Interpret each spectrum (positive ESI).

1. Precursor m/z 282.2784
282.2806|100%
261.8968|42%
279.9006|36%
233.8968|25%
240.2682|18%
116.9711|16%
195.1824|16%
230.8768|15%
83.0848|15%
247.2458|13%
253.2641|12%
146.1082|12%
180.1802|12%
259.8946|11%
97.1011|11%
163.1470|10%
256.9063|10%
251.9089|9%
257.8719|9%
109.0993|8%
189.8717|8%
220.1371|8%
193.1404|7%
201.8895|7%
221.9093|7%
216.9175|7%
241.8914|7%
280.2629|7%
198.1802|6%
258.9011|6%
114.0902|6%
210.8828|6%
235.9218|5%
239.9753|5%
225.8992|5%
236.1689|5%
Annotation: Ion formula probably C18H36NO+. This scan alone may not settle the call. Much of the strong signal is not assigned to this ion. Retention time: 11.7 min.

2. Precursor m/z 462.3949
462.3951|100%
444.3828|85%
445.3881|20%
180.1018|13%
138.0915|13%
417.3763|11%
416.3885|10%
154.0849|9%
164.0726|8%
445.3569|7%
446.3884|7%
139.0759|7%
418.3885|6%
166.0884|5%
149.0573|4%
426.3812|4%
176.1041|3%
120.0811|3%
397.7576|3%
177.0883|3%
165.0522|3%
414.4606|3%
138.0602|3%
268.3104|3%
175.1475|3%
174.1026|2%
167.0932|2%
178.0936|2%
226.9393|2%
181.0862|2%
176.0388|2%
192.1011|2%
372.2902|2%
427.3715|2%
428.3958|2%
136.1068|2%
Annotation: Ion C29H52NO3+, likely [M+H]+ of C29H51NO3; structure open. Confidence 0.78. Retention time: 11.4 min.
Assigned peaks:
- 120.0811: C8H10N+
- 138.0915: C8H12NO+
- 139.0759: C8H11O2+
- 154.0849: C8H12NO2+
- 180.1018: C10H14NO2+
- 416.3885: C28H50NO+ (loss of CH2O2)
- 444.3828: C29H50NO2+ (loss of H2O)
- 462.3951: C29H52NO3+ (precursor)

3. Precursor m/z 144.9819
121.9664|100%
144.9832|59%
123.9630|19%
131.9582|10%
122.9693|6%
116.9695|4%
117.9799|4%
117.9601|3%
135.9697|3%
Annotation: Likely inorganic or metal-containing ion. Confidence 0.80. Retention time: 11.7 min.

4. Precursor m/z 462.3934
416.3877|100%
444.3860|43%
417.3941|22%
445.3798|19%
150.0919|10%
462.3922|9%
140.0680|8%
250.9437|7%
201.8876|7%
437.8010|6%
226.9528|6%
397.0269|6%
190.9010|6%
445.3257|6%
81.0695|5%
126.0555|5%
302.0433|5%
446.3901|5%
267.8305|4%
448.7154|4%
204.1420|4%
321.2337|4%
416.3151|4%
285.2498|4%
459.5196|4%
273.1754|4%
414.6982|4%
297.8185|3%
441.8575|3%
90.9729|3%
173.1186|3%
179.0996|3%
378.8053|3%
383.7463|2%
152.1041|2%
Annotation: Ion formula probably C29H52NO3+. Confidence 0.84. Retention time: 11.5 min.
Assigned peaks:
- 81.0695: C6H9+
- 126.0555: C6H8NO2+
- 150.0919: C9H12NO+
- 416.3877: C28H50NO+ (loss of CH2O2)
- 444.3860: C29H50NO2+ (loss of H2O)
- 462.3922: C29H52NO3+ (precursor)

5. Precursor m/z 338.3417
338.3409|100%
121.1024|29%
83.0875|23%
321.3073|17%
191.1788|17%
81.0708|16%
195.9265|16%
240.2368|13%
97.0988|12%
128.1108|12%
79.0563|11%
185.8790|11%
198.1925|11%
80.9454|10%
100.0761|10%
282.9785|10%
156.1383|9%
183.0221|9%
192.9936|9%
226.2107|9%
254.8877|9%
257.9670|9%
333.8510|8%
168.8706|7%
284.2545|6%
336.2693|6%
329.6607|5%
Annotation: Ion formula probably C22H44NO+. Retention time: 11.5 min.

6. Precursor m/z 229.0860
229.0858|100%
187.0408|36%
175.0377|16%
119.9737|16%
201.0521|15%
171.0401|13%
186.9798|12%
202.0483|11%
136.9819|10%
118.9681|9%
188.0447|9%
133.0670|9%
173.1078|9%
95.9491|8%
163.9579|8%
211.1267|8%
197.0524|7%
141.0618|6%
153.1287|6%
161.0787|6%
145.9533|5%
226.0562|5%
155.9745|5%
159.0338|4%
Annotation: Composition C14H13O3+; not identified further. This scan alone may not settle the call. Retention time: 11.7 min.

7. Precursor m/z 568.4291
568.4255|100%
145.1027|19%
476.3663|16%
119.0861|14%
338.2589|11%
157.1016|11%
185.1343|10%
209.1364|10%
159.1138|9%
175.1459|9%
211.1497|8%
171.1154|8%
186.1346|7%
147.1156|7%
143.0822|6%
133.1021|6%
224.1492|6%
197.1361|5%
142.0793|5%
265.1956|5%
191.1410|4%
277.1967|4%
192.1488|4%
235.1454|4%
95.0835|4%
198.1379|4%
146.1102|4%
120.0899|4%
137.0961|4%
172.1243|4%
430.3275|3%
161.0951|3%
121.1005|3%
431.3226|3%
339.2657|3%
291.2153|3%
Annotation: By mass alone: 157.1016 C12H13+, 119.0861 C9H11+. Retention time: 11.3 min.

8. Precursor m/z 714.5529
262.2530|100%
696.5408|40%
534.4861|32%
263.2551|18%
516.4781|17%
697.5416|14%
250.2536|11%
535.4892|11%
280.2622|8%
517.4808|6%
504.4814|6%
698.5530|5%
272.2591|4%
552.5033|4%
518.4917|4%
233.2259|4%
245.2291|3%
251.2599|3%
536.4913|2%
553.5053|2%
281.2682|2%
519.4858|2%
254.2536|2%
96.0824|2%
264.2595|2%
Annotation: A weak lead: HexCer 34:2;O3, C40H75NO9, [M+H]+. Confidence 0.52. Retention time: 11.6 min.
Assigned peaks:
- 250.2536: C17H32N+
- 262.2530: C18H32N+
- 272.2591: C16H34NO2+
- 280.2622: C18H34NO+
- 516.4781: C34H62NO2+
- 534.4861: C34H64NO3+
- 696.5408: C40H74NO8+ (loss of H2O)

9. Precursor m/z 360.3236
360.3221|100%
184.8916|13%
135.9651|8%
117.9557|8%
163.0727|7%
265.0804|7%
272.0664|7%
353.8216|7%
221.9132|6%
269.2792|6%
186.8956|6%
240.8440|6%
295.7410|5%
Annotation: Composition C22H43NNaO+; not identified further. This ion alone may not settle the call. Retention time: 11.4 min.

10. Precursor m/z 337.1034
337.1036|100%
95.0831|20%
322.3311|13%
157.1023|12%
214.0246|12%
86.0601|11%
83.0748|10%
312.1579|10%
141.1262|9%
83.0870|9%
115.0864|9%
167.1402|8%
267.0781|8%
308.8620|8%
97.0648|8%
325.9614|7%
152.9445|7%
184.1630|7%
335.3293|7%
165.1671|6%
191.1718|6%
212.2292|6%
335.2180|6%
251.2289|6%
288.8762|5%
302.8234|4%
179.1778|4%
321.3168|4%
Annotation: Ion formula probably C18H18NaO5+. This scan alone may not settle the call. Retention time: 11.3 min.

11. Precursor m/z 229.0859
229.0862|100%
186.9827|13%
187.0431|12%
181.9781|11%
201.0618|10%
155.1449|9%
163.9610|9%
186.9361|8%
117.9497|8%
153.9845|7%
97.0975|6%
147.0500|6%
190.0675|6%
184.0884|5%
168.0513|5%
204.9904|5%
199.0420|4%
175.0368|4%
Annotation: Composition C14H13O3+; not identified further. This scan alone may not settle the call. Retention time: 11.7 min.

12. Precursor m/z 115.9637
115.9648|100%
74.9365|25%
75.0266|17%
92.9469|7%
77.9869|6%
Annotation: Likely inorganic or metal-containing ion. This scan alone may not settle the call. Confidence 0.78. Retention time: 11.4 min.

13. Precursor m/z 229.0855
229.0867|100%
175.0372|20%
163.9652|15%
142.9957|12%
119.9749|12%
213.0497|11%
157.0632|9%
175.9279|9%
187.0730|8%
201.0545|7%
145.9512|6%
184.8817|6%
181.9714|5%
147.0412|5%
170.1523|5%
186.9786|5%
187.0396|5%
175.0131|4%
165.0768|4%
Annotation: Ion formula probably C14H13O3+. Retention time: 11.7 min.

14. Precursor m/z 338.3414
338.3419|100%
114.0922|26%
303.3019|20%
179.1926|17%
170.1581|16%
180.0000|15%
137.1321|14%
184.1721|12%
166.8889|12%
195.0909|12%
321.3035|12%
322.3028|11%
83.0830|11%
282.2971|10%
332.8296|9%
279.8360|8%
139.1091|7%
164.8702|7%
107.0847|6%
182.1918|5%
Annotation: Ion formula probably C22H44NO+. Retention time: 11.5 min.

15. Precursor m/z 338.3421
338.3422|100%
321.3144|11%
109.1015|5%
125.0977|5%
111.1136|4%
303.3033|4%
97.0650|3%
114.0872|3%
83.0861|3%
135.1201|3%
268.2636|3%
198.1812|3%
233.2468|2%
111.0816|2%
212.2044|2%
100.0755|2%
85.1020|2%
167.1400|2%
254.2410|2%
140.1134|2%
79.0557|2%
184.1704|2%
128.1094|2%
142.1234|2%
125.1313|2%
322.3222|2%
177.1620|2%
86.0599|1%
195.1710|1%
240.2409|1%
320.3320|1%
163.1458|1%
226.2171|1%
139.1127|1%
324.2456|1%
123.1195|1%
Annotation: Likely the lipid FA 22:1 amide (C22H43NO, [M+H]+). Confidence 0.90. Retention time: 11.4 min.
Assigned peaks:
- 83.0861: C6H11+
- 85.1020: C6H13+
- 86.0599: C4H8NO+
- 97.0650: C6H9O+
- 100.0755: C5H10NO+
- 109.1015: C8H13+
- 111.0816: C7H11O+
- 125.1313: C9H17+
- 139.1127: C9H15O+
- 142.1234: C8H16NO+
- 177.1620: C13H21+
- 184.1704: C11H22NO+
- 226.2171: C14H28NO+
- 268.2636: C17H34NO+ (loss of C5H10)
- 303.3033: C22H39+ (loss of H2O + NH3)
- 320.3320: C22H42N+ (loss of H2O)
- 321.3144: C22H41O+ (loss of NH3)
- 338.3422: C22H44NO+ (precursor)

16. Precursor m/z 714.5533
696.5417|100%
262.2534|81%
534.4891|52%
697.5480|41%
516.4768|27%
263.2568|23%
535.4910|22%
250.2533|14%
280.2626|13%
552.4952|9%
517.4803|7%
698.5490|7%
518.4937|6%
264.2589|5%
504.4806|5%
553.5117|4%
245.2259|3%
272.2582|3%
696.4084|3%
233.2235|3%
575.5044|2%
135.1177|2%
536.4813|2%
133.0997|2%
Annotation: A weak lead: HexCer 34:2;O3, C40H75NO9, [M+H]+. Confidence 0.51. Retention time: 11.7 min.
Assigned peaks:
- 250.2533: C17H32N+
- 262.2534: C18H32N+
- 280.2626: C18H34NO+
- 504.4806: C33H62NO2+
- 516.4768: C34H62NO2+
- 518.4937: C34H64NO2+
- 534.4891: C34H64NO3+
- 552.4952: C34H66NO4+
- 696.5417: C40H74NO8+ (loss of H2O)

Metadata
Sample origin: Citrus sinensis
MS platform: maXis 4G
Preparation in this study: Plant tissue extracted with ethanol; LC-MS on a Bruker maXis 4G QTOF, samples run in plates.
Sample metadata: genotype: rootstock: 897 (Cleo x Flying Dragon Trifoliate); hlb disease rating: 1; strain: Ruby Red; health: Unclassified; material: Leaf
Project: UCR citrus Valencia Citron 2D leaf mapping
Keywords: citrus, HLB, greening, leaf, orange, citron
